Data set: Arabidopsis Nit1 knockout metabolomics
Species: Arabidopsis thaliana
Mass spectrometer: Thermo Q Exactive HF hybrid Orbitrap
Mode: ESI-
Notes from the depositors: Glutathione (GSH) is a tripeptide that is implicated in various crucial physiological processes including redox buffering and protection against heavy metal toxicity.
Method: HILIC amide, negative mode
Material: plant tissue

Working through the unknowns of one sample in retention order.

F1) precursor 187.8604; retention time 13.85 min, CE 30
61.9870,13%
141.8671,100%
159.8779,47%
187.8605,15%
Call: Likely inorganic or metal-containing ion.

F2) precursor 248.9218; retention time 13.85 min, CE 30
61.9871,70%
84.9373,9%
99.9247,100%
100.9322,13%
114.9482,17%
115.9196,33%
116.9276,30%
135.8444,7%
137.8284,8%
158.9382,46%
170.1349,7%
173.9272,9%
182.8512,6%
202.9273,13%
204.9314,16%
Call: Likely inorganic or metal-containing ion.

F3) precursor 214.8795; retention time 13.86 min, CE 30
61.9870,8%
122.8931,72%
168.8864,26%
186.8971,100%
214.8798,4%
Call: Likely inorganic or metal-containing ion.

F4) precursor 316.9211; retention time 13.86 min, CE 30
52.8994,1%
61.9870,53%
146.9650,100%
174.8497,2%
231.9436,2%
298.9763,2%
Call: Probably not a sample metabolite as such: salt cluster ion, N4O12Na3-. This scan alone may not settle the call.

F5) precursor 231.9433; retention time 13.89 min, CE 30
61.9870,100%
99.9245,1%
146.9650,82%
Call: Likely inorganic or metal-containing ion.

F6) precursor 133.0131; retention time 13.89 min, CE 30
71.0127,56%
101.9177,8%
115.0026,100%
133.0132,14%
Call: The ion is C4H5O5-. This scan alone may not settle the call.
Peak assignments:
  m/z 133.0132 precursor
  m/z 115.0026 C4H3O4- (H2O lost)
  m/z 71.0127 C3H3O2- (CH2O3 lost)

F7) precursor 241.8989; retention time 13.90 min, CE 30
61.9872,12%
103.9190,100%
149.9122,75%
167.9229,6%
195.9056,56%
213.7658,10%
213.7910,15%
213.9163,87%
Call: Likely inorganic or metal-containing ion.

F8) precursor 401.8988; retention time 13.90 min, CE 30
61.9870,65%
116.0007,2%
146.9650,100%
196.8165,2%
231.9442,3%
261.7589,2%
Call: Probably not a sample metabolite as such: salt cluster ion, N5O15Na4-.

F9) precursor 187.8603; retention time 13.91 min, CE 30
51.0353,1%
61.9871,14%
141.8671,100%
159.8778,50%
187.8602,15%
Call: Likely inorganic or metal-containing ion.

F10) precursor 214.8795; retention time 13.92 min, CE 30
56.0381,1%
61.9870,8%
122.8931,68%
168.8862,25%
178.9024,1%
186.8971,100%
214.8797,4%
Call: Likely inorganic or metal-containing ion.

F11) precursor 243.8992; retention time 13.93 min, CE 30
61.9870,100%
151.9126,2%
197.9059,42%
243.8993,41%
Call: Likely inorganic or metal-containing ion. This scan alone may not settle the call.

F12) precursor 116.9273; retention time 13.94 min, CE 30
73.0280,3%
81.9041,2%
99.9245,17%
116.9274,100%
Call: Likely inorganic or metal-containing ion. This scan alone may not settle the call.

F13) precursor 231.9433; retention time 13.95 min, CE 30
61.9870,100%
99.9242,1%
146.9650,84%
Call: Likely inorganic or metal-containing ion.

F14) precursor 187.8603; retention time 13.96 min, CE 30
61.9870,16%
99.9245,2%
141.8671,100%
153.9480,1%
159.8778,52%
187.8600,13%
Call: Likely inorganic or metal-containing ion.

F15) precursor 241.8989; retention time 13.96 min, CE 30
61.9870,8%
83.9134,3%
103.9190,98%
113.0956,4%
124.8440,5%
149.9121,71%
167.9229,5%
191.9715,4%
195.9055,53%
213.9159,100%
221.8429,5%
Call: Likely inorganic or metal-containing ion.
